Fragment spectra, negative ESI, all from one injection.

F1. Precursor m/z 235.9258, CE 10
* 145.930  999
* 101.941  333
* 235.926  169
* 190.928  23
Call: Reads as inorganic or metal-containing ion. This scan alone may not settle the call. (p = 0.78).

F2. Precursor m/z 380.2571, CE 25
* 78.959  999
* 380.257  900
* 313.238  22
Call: Likely the lipid SPBP 18:0;O2 (C18H40NO5P, [M-H]-). (p = 0.75).
Annotated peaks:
  380.257 = C18H39NO5P- (precursor)
  78.959 = O3P-

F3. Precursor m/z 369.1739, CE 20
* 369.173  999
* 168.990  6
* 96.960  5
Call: Tentative composition C19H29O5S-. This scan alone may not settle the call.

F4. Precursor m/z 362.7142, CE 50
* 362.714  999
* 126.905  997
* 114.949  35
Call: Reads as inorganic or metal-containing ion. This scan alone may not settle the call. (p = 0.78).

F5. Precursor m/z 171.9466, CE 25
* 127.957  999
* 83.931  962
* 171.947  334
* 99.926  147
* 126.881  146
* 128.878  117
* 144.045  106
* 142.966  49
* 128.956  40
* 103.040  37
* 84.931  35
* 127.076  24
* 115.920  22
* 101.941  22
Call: Reads as inorganic or metal-containing ion. (p = 0.80).

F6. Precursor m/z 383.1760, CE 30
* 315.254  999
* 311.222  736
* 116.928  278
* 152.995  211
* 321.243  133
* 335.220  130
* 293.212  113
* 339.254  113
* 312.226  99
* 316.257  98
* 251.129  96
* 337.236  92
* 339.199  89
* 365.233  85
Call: Tentative composition C18H33Cl2O4-. Another ion of the same compound would help confirm this. Some main peaks are unassigned, so the spectrum may be mixed.

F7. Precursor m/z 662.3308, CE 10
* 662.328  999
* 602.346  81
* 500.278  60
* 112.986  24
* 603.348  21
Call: Likely formula C31H54NO12P ([M-H]-, ion C31H53NO12P-). This scan alone may not settle the call. (p = 0.73).
Possible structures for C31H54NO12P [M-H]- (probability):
  CCCCCC=CCC=CCC=CCC=CCCCC(=O)OCC(O)COP(=O)(O)OCCNCC1(O)OCC(O)C(O)C1O (in silico), p=0.05
  CCCCCC=CCC=CCC=CCC=CCCCC(=O)OC(CO)COP(=O)(O)OCCNCC1(O)OCC(O)C(O)C1O (in silico), p=0.05
  something else, p=0.90
Annotated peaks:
  662.328 = C31H53NO12P- (precursor)
  500.278 = C25H43NO7P-

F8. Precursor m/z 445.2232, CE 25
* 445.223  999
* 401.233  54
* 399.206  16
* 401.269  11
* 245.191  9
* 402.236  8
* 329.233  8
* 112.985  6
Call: Tentative composition C25H33O7-. (p = 0.55).
Annotated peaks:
  445.223 = C25H33O7- (precursor)
  401.233 = C24H33O5- loss of CO2
  245.191 = C17H25O-

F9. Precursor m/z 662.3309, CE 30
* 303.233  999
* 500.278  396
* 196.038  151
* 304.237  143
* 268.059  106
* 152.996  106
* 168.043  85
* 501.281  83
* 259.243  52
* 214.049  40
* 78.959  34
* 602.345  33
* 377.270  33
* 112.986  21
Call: Likely formula C31H54NO12P ([M-H]-, ion C31H53NO12P-). (p = 0.73).
Possible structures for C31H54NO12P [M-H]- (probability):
  CCCCCC=CCC=CCC=CCC=CCCCC(=O)OCC(O)COP(=O)(O)OCCNCC1(O)OCC(O)C(O)C1O (in silico), p=0.07
  CCCCCC=CCC=CCC=CCC=CCCCC(=O)OC(CO)COP(=O)(O)OCCNCC1(O)OCC(O)C(O)C1O (in silico), p=0.06
  something else, p=0.87
Annotated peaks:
  500.278 = C25H43NO7P-
  303.233 = C20H31O2-
  268.059 = C8H15NO7P-
  259.243 = C19H31-
  214.049 = C5H13NO6P-
  196.038 = C5H11NO5P-
  168.043 = C4H11NO4P-
  152.996 = C3H6O5P-

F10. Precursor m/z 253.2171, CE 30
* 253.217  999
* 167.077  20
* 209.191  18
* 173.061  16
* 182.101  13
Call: Likely formula C16H30O2 ([M-H]-, ion C16H29O2-).

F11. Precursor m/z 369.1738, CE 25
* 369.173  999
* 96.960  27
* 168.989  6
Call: Tentatively epiandrosterone sulfate, CC12CCC3C(CCC4CC(OS(=O)(=O)O)CCC43C)C1CCC2=O or a related isomer (C19H30O5S, [M-H]-). This scan alone may not settle the call. (p = 0.57).
Possible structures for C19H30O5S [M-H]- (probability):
  epiandrosterone sulfate, CC12CCC3C(CCC4CC(OS(=O)(=O)O)CCC43C)C1CCC2=O, p=0.28
  CC12CCC(OS(=O)(=O)O)CC1=CCC1C2CCC2(C)C(O)CCC12, p=0.03
  something else, p=0.69
Annotated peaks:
  369.173 = C19H29O5S- (precursor)
  96.960 = HO4S-

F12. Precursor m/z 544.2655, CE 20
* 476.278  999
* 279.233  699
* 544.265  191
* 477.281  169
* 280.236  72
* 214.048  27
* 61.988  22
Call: Likely the lipid LPE 18:2 (C23H44NO7P, [M-H+HCOONa]-). Another ion of the same compound would help confirm this. (p = 0.80).
Annotated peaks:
  544.265 = C24H44NNaO9P- (precursor)
  476.278 = C23H43NO7P- loss of CHNaO2
  279.233 = C18H31O2-

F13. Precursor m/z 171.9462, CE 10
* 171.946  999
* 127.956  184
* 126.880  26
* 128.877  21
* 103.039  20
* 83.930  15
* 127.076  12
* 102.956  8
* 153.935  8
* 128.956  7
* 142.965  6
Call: Reads as inorganic or metal-containing ion. (p = 0.80).

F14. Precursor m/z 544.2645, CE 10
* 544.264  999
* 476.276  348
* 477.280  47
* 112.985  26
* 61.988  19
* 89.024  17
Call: Tentative composition C24H44NNaO9P-. Another ion of the same compound would help confirm this. (p = 0.51).
Annotated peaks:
  544.264 = C24H44NNaO9P- (precursor)
  112.985 = C2H2NaO4-
  89.024 = C3H5O3-

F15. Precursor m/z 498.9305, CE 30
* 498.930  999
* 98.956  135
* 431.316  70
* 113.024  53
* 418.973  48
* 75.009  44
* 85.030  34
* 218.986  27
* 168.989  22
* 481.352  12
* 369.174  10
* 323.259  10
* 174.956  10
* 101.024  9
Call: Mass differences fit SO3 to 418.973. Small ions: 113.024 C5H5O3-, 101.024 C4H5O3-, 85.030 C4H5O2-, 75.009 C2H3O3-. Often a marker: 113.024 (hexuronic acid or hexose fragment); isomers are possible.

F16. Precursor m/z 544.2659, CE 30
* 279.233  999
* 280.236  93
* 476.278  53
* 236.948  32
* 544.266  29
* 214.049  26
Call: Likely the lipid LPE 18:2 (C23H44NO7P, [M-H+HCOONa]-). Another ion of the same compound would help confirm this. (p = 0.81).
Annotated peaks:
  544.266 = C24H44NNaO9P- (precursor)
  476.278 = C23H43NO7P- loss of CHNaO2
  279.233 = C18H31O2-

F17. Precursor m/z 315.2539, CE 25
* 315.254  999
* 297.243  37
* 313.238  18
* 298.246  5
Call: [M-H]- of C18H36O4; probably 9,10-Dihydroxystearic acid, CCCCCCCCC(O)C(O)CCCCCCCC(=O)O or a near isomer. Likely class: Fatty Acyls. (p = 0.72).
Possible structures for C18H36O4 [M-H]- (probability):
  9,18-dihydroxyoctadecanoic acid, O=C(O)CCCCCCCC(O)CCCCCCCCCO, p=0.18
  9,10-Dihydroxystearic acid, CCCCCCCCC(O)C(O)CCCCCCCC(=O)O, p=0.12
  10,18-dihydroxyoctadecanoic acid, O=C(O)CCCCCCCCC(O)CCCCCCCCO, p=0.12
  12,18-dihydroxyoctadecanoate, O=C(O)CCCCCCCCCCC(O)CCCCCCO, p=0.08
  9,12-dihydroxy stearic acid, CCCCCCC(O)CCC(O)CCCCCCCC(=O)O, p=0.05
  something else, p=0.45
Annotated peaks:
  315.254 = C18H35O4- (precursor)
  297.243 = C18H33O3- loss of H2O

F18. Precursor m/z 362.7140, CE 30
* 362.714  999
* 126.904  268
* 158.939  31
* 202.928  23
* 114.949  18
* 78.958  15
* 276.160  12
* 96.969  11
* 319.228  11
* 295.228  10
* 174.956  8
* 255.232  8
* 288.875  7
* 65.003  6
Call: Reads as inorganic or metal-containing ion. (p = 0.80).

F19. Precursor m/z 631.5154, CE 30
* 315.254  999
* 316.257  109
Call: Tentative composition C36H71O8-. (p = 0.66).
Annotated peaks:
  315.254 = C18H35O4-

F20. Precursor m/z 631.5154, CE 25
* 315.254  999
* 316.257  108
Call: Tentative composition C36H71O8-. (p = 0.66).
Annotated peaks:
  315.254 = C18H35O4-

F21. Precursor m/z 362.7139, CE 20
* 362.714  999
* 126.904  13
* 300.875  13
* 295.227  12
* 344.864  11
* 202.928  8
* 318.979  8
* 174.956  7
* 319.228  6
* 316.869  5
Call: Reads as inorganic or metal-containing ion. (p = 0.65).

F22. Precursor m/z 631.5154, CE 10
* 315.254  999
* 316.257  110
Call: Tentative composition C36H71O8-. (p = 0.66).
Annotated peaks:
  315.254 = C18H35O4-

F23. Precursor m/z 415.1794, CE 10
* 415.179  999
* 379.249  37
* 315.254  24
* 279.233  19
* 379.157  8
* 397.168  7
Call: Mass differences fit H2O to 397.168, 2 H2O to 379.157.

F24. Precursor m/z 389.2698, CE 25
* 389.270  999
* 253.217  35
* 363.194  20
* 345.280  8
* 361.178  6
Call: Likely formula C24H38O4 ([M-H]-, ion C24H37O4-). (p = 0.76).
Annotated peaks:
  389.270 = C24H37O4- (precursor)
  345.280 = C23H37O2- loss of CO2
  253.217 = C16H29O2-

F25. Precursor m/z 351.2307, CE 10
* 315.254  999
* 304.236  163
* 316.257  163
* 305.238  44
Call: Tentative composition C18H36ClO4-. (p = 0.89).
Possible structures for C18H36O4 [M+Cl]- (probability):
  9,10-Dihydroxystearic acid, CCCCCCCCC(O)C(O)CCCCCCCC(=O)O, p=0.26
  9,18-dihydroxyoctadecanoic acid, O=C(O)CCCCCCCC(O)CCCCCCCCCO, p=0.15
  10,18-dihydroxyoctadecanoic acid, O=C(O)CCCCCCCCC(O)CCCCCCCCO, p=0.09
  12,18-dihydroxyoctadecanoate, O=C(O)CCCCCCCCCCC(O)CCCCCCO, p=0.06
  something else, p=0.44
Annotated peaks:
  315.254 = C18H35O4- loss of HCl

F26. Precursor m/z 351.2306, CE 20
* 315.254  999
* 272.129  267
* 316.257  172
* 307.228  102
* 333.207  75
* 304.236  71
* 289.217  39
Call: Tentatively 9,10-Dihydroxystearic acid, CCCCCCCCC(O)C(O)CCCCCCCC(=O)O or a related isomer (C18H36O4, [M+Cl]-). Likely class: Fatty Acyls. (p = 0.67).
Possible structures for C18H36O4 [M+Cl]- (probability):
  9,18-dihydroxyoctadecanoic acid, O=C(O)CCCCCCCC(O)CCCCCCCCCO, p=0.13
  9,10-Dihydroxystearic acid, CCCCCCCCC(O)C(O)CCCCCCCC(=O)O, p=0.10
  10,18-dihydroxyoctadecanoic acid, O=C(O)CCCCCCCCC(O)CCCCCCCCO, p=0.05
  something else, p=0.72
Annotated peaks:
  315.254 = C18H35O4- loss of HCl

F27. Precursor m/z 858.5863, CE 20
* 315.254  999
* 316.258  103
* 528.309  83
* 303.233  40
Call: A weak lead: PC 36:3;O, C44H82NO9P, [M+CH3COO]-. (p = 0.50).
Annotated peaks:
  528.309 = C27H47NO7P-
  315.254 = C18H35O4-
  303.233 = C20H31O2-

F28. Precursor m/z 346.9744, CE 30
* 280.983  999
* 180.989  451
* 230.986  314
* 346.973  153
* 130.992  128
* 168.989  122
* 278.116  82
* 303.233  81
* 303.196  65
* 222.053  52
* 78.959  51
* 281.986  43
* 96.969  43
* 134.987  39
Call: Reads as inorganic or metal-containing ion. (p = 0.80).

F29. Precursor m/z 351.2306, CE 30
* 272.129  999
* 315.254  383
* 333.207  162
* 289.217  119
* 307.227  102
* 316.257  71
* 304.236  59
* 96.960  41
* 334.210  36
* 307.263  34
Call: Tentative composition C18H36ClO4-.

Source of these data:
Organism listed for the study: Homo sapiens
Study: Recurrent unidentified spectra of human plasma (consensus spectra)
